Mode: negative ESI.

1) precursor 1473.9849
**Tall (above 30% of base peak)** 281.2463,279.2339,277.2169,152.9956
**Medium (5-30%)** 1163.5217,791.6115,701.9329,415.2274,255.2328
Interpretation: Ion C83H143O17P2-, likely [M-H]- of C83H144O17P2; structure open. Confidence 0.71. Observed at 14.7 min.
Peaks: m/z 152.9956 C3H6O5P- | m/z 279.2339 C18H31O2- | m/z 415.2274 C21H36O6P-

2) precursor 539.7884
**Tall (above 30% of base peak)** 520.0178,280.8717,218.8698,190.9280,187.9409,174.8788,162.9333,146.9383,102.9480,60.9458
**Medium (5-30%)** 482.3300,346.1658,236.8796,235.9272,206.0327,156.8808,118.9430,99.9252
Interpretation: Likely inorganic or metal-containing ion. Confidence 0.80. Observed at 14.7 min.

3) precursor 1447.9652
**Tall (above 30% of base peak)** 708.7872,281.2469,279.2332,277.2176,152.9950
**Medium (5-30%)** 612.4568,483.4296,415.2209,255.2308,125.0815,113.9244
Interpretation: Ion C81H141O17P2-, likely [M-H]- of C81H142O17P2; structure open. Observed at 14.8 min.

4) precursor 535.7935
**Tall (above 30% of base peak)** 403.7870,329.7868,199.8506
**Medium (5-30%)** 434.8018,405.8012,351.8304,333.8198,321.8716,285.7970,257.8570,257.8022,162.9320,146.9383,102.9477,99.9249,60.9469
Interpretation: Likely inorganic or metal-containing ion. Confidence 0.80. Observed at 14.8 min.

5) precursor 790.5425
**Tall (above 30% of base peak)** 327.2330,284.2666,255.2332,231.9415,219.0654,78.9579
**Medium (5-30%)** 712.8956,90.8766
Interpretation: Composition C45H77NO8P-; not identified further. This scan alone may not settle the call. Confidence 0.93. Observed at 14.8 min.
Peaks: m/z 219.0654 C5H16O7P- | m/z 255.2332 C16H31O2-

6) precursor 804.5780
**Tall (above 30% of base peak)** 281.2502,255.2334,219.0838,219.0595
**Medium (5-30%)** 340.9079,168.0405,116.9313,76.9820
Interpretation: Tentative composition C43H83NO10P-. Confidence 0.61. Observed at 14.8 min.
Peaks: m/z 255.2334 C16H31O2- | m/z 281.2502 C18H33O2-

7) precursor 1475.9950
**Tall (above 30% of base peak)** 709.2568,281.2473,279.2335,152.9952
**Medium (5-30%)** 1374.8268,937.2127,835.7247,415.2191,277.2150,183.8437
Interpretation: Tentative composition C83H145O17P2-. Observed at 14.9 min.

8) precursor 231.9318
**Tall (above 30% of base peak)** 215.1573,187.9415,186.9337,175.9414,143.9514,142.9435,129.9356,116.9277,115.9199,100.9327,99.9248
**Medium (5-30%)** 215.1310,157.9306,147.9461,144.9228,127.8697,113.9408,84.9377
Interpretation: Likely inorganic or metal-containing ion. Confidence 0.80. Observed at 14.9 min.

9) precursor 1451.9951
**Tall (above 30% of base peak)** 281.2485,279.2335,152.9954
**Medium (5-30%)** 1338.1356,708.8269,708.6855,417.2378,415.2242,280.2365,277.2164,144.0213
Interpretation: Tentative composition C81H143O17P2-. What was isolated is the M+2 isotope of that ion. Observed at 15.0 min.

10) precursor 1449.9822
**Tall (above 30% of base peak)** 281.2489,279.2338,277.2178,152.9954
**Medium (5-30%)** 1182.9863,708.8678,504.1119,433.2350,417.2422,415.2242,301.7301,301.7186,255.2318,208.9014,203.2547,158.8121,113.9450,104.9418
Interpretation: Ion C81H143O17P2-, likely [M-H]- of C81H144O17P2; structure open. Class: Glycerophospholipids. Confidence 0.75. Observed at 15.0 min.
Peaks: m/z 277.2178 C18H29O2- | m/z 279.2338 C18H31O2- | m/z 281.2489 C18H33O2- | m/z 417.2422 C21H38O6P- | m/z 504.1119 C24H26O8P2-•

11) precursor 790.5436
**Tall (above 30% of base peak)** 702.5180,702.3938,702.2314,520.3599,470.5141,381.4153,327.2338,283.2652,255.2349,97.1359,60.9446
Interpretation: Tentative composition C45H77NO8P-. This scan alone may not settle the call. Observed at 15.0 min.

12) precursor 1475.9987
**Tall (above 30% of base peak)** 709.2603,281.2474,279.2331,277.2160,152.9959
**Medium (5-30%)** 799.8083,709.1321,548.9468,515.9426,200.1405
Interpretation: Tentative composition C83H145O17P2-. Observed at 15.0 min.

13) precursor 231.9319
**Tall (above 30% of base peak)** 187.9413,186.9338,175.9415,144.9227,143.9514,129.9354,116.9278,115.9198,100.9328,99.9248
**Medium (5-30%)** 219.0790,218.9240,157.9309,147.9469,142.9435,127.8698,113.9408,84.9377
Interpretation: Likely inorganic or metal-containing ion. Confidence 0.80. Observed at 15.1 min.

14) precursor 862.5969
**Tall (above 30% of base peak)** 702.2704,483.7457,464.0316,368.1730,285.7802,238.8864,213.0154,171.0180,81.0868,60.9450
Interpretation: Tentative composition C49H85NO9P-. The spectrum may be mixed. Observed at 15.1 min.

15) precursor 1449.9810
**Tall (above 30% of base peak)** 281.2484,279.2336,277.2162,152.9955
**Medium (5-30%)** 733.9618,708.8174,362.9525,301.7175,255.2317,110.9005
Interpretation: Ion C81H143O17P2-, likely [M-H]- of C81H144O17P2; structure open. Confidence 0.75. Observed at 15.1 min.
Peaks: m/z 152.9955 C3H6O5P- | m/z 279.2336 C18H31O2- | m/z 362.9525 C7H9O13P2-

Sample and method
Organism or sample type: Danio rerio
Mass spectrometer: Thermo Q Exactive HF-X Orbitrap
Method: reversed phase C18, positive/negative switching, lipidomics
Material: muscle
Time: 4 weeks
Genotype: wild type
Sample: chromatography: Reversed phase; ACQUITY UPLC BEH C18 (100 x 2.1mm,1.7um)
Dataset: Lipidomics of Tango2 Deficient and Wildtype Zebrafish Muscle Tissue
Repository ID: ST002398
